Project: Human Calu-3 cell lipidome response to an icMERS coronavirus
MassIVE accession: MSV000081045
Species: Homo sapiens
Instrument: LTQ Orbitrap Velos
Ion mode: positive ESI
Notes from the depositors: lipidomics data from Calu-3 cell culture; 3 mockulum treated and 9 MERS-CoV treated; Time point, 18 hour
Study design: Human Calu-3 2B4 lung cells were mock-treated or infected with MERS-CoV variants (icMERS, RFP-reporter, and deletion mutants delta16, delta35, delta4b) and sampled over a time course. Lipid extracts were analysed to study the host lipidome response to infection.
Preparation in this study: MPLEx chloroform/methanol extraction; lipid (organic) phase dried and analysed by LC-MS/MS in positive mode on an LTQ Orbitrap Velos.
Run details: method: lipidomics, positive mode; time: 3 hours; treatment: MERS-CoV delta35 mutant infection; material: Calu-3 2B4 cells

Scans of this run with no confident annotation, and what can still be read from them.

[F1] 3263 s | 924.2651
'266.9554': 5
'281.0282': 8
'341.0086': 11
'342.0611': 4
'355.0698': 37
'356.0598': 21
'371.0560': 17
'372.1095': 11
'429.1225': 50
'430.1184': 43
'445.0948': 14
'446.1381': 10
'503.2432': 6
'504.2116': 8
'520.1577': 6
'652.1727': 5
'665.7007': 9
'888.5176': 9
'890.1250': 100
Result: Likely siloxane background ion. This scan alone may not settle the call.

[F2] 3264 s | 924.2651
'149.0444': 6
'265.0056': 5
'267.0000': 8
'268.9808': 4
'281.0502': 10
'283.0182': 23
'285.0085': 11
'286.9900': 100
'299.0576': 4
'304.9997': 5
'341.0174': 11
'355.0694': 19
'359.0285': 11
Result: Likely siloxane background ion.

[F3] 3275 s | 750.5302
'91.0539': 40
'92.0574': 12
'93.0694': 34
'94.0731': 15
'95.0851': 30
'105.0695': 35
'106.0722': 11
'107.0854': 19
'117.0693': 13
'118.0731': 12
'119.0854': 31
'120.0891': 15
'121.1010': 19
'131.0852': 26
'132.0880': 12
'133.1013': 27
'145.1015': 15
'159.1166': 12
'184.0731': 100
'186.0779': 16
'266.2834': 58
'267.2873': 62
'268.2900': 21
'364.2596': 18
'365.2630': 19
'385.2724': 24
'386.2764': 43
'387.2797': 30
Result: Small ions: 159.1166 C12H15+, 145.1015 C11H13+, 133.1013 C10H13+, 131.0852 C10H11+, 121.1010 C9H13+, 119.0854 C9H11+, 117.0693 C9H9+, 107.0854 C8H11+, 105.0695 C8H9+, 95.0851 C7H11+, 93.0694 C7H9+, 91.0539 C7H7+. No formula scored well. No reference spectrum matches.

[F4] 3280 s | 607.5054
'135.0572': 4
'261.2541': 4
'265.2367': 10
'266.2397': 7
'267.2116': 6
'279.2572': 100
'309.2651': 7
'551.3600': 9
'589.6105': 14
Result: Best ion formula, uncertain: C41H67O3+. Some main peaks are unassigned, so the spectrum may be mixed.

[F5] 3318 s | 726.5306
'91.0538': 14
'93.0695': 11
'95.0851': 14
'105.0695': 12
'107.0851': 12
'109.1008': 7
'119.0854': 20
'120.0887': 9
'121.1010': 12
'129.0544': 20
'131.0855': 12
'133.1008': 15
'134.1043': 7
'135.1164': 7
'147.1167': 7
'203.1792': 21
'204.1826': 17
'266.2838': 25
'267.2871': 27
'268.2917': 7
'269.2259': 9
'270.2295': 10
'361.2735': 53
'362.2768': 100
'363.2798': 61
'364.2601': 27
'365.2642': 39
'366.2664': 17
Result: Best ion formula, uncertain: C41H75NO7P+. Class: Glycerophospholipids. What was isolated is the M+2 isotope of that ion.

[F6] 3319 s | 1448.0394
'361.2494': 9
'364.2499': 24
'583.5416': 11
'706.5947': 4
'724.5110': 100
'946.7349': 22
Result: Composition C82H149N2O14P2+; not identified further. Another ion of the same compound would help confirm this. Some main peaks are unassigned, so the spectrum may be mixed.

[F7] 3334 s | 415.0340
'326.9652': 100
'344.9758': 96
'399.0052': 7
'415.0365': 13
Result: Likely inorganic or metal-containing ion.

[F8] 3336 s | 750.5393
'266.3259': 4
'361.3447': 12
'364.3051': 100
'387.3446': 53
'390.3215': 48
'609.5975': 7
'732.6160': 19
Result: Best ion formula, uncertain: C43H77NO7P+.
